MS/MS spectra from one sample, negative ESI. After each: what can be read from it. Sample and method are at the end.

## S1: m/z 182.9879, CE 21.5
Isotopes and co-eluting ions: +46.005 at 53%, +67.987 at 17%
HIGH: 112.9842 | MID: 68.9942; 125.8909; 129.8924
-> Reads as inorganic or metal-containing ion. This scan alone may not settle the call. Eluted at 1462 s.

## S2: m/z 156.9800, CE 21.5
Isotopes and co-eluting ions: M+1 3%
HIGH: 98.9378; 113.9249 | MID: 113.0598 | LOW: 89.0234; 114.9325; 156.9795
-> Reads as inorganic or metal-containing ion. Eluted at 1463 s.

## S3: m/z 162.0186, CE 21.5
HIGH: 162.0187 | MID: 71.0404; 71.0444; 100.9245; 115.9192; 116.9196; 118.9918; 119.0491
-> Reads as inorganic or metal-containing ion. This scan alone may not settle the call. Eluted at 1464 s.

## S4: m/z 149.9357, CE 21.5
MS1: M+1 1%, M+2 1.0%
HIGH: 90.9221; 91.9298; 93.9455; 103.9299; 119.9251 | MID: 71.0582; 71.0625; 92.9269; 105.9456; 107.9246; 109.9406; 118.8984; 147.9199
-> Reads as inorganic or metal-containing ion. Eluted at 1464 s.

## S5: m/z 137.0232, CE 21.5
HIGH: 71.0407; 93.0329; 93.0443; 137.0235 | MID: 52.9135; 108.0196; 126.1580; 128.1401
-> Reads as inorganic or metal-containing ion. This scan alone may not settle the call. Eluted at 1464 s.

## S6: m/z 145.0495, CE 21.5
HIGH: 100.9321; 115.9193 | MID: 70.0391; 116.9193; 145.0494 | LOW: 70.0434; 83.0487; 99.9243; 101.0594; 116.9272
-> Reads as inorganic or metal-containing ion. The spectrum may be mixed. Eluted at 1465 s.

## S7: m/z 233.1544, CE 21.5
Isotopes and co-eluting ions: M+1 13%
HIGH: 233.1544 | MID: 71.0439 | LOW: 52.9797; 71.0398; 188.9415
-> Reads as inorganic or metal-containing ion. This scan alone may not settle the call. Eluted at 1465 s.

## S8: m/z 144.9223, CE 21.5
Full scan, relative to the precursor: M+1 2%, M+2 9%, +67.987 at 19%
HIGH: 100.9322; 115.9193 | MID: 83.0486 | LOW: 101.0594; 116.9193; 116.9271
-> Reads as inorganic or metal-containing ion. Eluted at 1465 s.

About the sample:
Sample origin: Solanum lycopersicum
Mass spectrometer: Thermo Q Exactive Plus Orbitrap
Study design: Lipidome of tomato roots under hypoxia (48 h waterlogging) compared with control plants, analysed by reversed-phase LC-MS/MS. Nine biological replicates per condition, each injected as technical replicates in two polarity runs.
Sample metadata: treatment: control (no waterlogging); strain: Moneymaker; method: C30 reversed phase, negative mode; material: roots; extract: isopropanol/chloroform/methanol lipid extraction
Dataset: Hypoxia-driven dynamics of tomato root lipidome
